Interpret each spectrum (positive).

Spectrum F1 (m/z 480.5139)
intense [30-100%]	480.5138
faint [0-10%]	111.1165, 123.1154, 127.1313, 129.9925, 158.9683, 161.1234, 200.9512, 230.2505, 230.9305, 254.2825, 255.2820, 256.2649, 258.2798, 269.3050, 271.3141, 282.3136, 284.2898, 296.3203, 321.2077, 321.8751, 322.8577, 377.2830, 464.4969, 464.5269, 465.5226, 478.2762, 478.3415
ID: Best ion formula, uncertain: C32H66NO+. RT = 649 s

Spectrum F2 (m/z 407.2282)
intense [30-100%]	108.9758, 136.9711 [C3H5O2S2+]
moderate [10-30%]	110.9734 [CH3O4S+], 137.9702, 138.9677, 164.9653 [C4H5O3S2+], 166.9610, 184.9689, 242.1991
faint [0-10%]	106.9635 [C2H3OS2+], 118.9571, 137.0045 [C7H5OS+], 137.0954, 137.1163, 139.1419, 160.0809, 182.9768 [C4H7O4S2+], 189.1662 [C11H25S+], 195.1610, 203.9006, 209.1545 [C13H21O2+], 219.1050 [C10H19O3S+], 235.1308, 262.1340, 345.2340, 378.3905
ID: Best ion formula, uncertain: C20H39O4S2+. (p = 0.60). RT = 542 s.
Ranked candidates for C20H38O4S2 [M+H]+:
  CCCCC(CC)COC(=O)CSSCC(=O)OCC(CC)CCCC, p=0.19
  CCCCC(CCC)OC(=O)CSSCC(=O)OC(CCC)CCCC, p=0.04
  CCCCCC(CC)OC(=O)CSSCC(=O)OC(CC)CCCCC, p=0.03
  something else, p=0.74

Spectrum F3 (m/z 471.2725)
intense [30-100%]	411.2549 [C26H35O4+ (H5NaO2 lost)], 471.2726 [C26H40NaO6+ precursor]
faint [0-10%]	103.0150 [C5H4NaO+], 107.9646, 147.1134, 189.0168, 189.1317, 255.1199, 269.0667, 271.1961, 301.2182 [C20H29O2+], 309.1248, 315.0844 [C15H16NaO6+], 321.1543, 323.1797, 327.1777, 332.2333, 335.0761, 337.8652, 341.2041 [C20H30NaO3+], 365.2043 [C22H30NaO3+], 367.2458, 371.0006, 383.2187, 410.1978, 428.2960, 431.2046, 469.2832
ID: Best ion formula, uncertain: C26H40NaO6+. (p = 0.60). RT = 414 s

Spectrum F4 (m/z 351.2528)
intense [30-100%]	95.0867 [C7H11+], 105.0687 [C8H9+], 107.0860 [C8H11+], 109.1029, 121.0986, 135.1170 [C10H15+], 137.1323 [C10H17+], 149.1327 [C11H17+], 151.1489 [C11H19+], 163.1472 [C12H19+], 167.1044 [C10H15O2+], 175.1453, 189.1605, 191.1420 [C13H19O+], 195.1378 [C12H19O2+], 207.1345, 245.2254 [C18H29+], 246.2312, 273.2168
moderate [10-30%]	135.0814 [C9H11O+], 145.1024 [C11H13+], 153.0912 [C9H13O2+], 164.1106, 173.1273, 181.1219 [C11H17O2+], 189.2003, 191.1076 [C12H15O2+], 349.1907
ID: Best ion formula, uncertain: C21H35O4+. (p = 0.84). RT = 445 s

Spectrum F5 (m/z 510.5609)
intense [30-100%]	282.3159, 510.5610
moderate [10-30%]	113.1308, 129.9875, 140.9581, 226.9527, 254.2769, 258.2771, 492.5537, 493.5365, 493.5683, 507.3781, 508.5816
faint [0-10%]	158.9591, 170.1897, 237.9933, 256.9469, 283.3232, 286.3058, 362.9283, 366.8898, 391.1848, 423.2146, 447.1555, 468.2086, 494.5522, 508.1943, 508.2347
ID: Best ion formula, uncertain: C34H72NO+. RT = 741 s

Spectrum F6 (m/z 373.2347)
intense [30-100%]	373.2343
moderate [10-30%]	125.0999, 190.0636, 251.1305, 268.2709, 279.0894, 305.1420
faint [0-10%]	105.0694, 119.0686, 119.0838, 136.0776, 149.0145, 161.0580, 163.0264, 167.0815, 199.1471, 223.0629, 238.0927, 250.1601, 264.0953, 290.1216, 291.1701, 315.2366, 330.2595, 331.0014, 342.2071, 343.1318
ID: Best ion formula, uncertain: C21H34NaO4+. Another ion of the same compound would help confirm this. RT = 445 s

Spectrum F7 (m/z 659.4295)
intense [30-100%]	109.1017 [C8H13+], 147.0805 [C10H11O+], 161.0961 [C11H13O+]
moderate [10-30%]	105.0661, 107.0870 [C8H11+], 125.0928, 133.1031, 135.0787 [C9H11O+], 145.0988, 157.0985, 159.0812 [C11H11O+], 159.1139, 171.1156 [C13H15+], 173.1311 [C13H17+], 179.1034, 183.1115, 185.1265, 209.1335 [C16H17+], 211.1077, 211.1499 [C16H19+], 221.1332 [C17H17+], 222.1342, 237.1608 [C18H21+], 239.1769 [C18H23+], 249.1585, 251.1765 [C19H23+], 261.1606 [C20H21+], 412.2717
ID: Tentatively Fucoxanthin, CC(=O)OC1CC(C)(C)C(=C=CC(C)=CC=CC(C)=CC=CC=C(C)C=CC=C(C)C(=O)CC23OC2(C)CC(O)CC3(C)C)C(C)(O)C1 or a related isomer (C42H58O6, [M+H]+). Class: Prenol lipids. (p = 0.69). RT = 476 s.
Ranked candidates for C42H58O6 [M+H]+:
  Fucoxanthin, CC(=O)OC1CC(C)(C)C(=C=CC(C)=CC=CC(C)=CC=CC=C(C)C=CC=C(C)C(=O)CC23OC2(C)CC(O)CC3(C)C)C(C)(O)C1, p=0.34
  something else, p=0.66

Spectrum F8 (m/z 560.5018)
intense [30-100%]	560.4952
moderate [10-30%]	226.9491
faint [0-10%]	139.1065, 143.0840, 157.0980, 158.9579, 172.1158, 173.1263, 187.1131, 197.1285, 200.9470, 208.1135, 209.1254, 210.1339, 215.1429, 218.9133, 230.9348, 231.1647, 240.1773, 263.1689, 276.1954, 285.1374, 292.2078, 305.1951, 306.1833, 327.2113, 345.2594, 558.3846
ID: Best ion formula, uncertain: C34H67NNaO3+. Another ion of the same compound would help confirm this. RT = 676 s

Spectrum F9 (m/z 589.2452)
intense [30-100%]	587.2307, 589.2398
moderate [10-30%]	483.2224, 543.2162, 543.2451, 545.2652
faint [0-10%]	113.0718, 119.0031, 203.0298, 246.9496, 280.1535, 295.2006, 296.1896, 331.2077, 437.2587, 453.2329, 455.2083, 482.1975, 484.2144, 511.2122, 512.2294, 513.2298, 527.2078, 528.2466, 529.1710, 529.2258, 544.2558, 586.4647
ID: Best ion formula, uncertain: C35H33N4O5+. RT = 500 s

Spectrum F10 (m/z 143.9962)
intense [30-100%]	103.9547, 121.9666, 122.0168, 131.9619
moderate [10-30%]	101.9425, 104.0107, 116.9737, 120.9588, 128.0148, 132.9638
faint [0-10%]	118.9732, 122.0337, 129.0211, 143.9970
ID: Likely inorganic or metal-containing ion. (p = 0.80). RT = 800 s

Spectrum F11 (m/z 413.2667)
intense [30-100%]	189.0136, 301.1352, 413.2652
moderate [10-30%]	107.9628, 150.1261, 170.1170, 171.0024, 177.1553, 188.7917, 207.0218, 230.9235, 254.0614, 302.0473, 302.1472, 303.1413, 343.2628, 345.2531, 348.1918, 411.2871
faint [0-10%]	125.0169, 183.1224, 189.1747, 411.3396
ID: Ion formula C24H38NaO4+; adduct and structure open. Some main peaks are unassigned, so the spectrum may be mixed. RT = 554 s

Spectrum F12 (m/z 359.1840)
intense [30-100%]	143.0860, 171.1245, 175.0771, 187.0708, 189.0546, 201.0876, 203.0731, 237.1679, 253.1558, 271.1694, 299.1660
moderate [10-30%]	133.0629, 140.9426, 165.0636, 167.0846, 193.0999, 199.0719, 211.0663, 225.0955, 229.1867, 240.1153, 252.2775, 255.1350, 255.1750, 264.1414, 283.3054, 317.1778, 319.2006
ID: Best ion formula, uncertain: C21H27O5+. RT = 420 s

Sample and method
Organism listed for the study: Scleractinia
Mass spectrometer: maXis
Preparation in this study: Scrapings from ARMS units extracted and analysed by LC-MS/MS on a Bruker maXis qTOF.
Material: ARMS unit scrapings
Setting: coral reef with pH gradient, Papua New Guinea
Method: maXis qTOF LC-MS
Title: Papua New Guinea pH gradient ARMS
